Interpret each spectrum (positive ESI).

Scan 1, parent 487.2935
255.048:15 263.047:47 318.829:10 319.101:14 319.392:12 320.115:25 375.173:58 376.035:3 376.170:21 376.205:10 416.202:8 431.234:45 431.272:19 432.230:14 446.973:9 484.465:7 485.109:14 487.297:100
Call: Likely formula C29H43O4P ([M+H]+, ion C29H44O4P+). A better scan would help confirm this. Estimated probability 0.79. Elutes at 7.4 min.
Candidates for C29H43O4P [M+H]+, with the chance of each: CC(C)(C)c1cc2c(c(C(C)(C)C)c1)OP(=O)(O)Oc1c(cc(C(C)(C)C)cc1C(C)(C)C)C2, p=45%; COP1(=O)Oc2c(cc(C(C)(C)C)cc2C(C)(C)C)-c2cc(C(C)(C)C)cc(C(C)(C)C)c2O1, p=3%; CC(C)(C)c1cc(C(C)(C)C)c2cc1Cc1cc(c(C(C)(C)C)cc1C(C)(C)C)OP(=O)(O)O2, p=3%; not listed, p=49%
Peaks: m/z 487.297 C29H44O4P+ precursor; m/z 431.272 C26H40O3P+ (loss of C3H4O); m/z 431.234 C25H36O4P+ (loss of C4H8); m/z 375.173 C21H28O4P+ (loss of C8H16)

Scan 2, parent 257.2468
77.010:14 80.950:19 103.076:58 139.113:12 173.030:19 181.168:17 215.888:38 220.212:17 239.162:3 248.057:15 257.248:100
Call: Likely formula C16H32O2 ([M+H]+, ion C16H33O2+). Elutes at 7.6 min.

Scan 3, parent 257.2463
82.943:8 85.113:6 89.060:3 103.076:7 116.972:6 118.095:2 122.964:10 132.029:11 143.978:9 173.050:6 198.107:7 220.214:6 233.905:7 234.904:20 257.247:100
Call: The ion is C16H33O2+. A better scan would help confirm this. Elutes at 7.7 min.

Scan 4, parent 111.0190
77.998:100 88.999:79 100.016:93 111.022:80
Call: Ion formula probably C2H8O3P+. A better scan would help confirm this. Elutes at 7.7 min.

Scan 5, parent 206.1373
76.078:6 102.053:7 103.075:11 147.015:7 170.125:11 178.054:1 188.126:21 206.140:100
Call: [M+H]+ of C9H19NO4; best candidate, uncertain: Dexpanthenol, CC(C)(CO)C(O)C(=O)NCCCO. A better scan would help confirm this. Estimated probability 0.69. Elutes at 7.7 min.
Candidates for C9H19NO4 [M+H]+, with the chance of each: Dexpanthenol, CC(C)(CO)C(O)C(=O)NCCCO, p=69%; 2,4-dihydroxy-N-(3-hydroxypropyl)-2,3-dimethylbutanamide, CC(CO)C(C)(O)C(=O)NCCCO, p=4%; CC(O)CNC(=O)C(O)C(C)(C)CO (in silico), p=3%; not listed, p=24%
Peaks: m/z 206.140 C9H20NO4+ precursor; m/z 188.126 C9H18NO3+ (loss of H2O); m/z 103.075 C5H11O2+ (loss of C4H9NO2)

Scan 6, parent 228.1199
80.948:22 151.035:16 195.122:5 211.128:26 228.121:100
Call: The ion is C9H19NNaO4+. Another ion of the same compound would help confirm this. Elutes at 7.8 min.

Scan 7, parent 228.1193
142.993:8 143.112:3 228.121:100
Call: The ion is C9H19NNaO4+. Another ion of the same compound would help confirm this. Elutes at 7.9 min.

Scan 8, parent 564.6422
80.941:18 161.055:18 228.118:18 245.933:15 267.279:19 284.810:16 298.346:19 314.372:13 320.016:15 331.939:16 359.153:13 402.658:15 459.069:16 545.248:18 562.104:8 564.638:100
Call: The ion is C39H82N+. A better scan would help confirm this. Elutes at 7.9 min.

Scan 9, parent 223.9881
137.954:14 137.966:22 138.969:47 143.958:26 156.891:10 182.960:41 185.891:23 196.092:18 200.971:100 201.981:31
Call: Reads as inorganic or metal-containing ion. A better scan would help confirm this. Estimated probability 0.76. Elutes at 7.9 min.

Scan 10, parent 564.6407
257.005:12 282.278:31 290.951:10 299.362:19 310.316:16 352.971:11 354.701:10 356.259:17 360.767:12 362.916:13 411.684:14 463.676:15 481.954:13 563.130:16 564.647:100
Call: Ion formula probably C39H82N+. A better scan would help confirm this. Much of the strong signal is not assigned to this ion. Elutes at 8.0 min.

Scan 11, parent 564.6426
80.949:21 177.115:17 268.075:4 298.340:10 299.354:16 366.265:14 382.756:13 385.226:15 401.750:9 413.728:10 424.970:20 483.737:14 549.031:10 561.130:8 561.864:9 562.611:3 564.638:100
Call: Ion formula probably C39H82N+. A better scan would help confirm this. Much of the strong signal is not assigned to this ion. Elutes at 8.0 min.

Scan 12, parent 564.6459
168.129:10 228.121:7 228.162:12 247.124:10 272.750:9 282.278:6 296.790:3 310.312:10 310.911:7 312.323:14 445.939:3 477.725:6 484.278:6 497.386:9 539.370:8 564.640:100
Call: Ion formula probably C39H82N+. A better scan would help confirm this. Elutes at 8.1 min.

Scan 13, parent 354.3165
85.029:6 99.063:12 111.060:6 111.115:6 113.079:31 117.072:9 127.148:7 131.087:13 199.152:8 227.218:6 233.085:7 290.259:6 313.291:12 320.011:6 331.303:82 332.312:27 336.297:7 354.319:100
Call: Fragments with one fitting formula: 127.148 C9H19+, 111.115 C8H15+, 85.029 C4H5O2+. Formula: undetermined. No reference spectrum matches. Elutes at 8.1 min.

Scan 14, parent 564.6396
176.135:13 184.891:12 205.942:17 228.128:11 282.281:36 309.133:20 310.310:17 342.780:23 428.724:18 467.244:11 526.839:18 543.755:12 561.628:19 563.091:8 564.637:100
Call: Ion formula probably C39H82N+. A better scan would help confirm this. Much of the strong signal is not assigned to this ion. Elutes at 8.2 min.

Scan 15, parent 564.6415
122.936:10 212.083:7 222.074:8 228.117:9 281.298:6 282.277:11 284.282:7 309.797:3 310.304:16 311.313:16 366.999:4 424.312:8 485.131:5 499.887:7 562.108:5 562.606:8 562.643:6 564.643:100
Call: Ion formula probably C39H82N+. A better scan would help confirm this. Elutes at 8.2 min.

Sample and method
Mass spectrometer: maXis
Run details: run type: blank
Title: skin swabs
Accession: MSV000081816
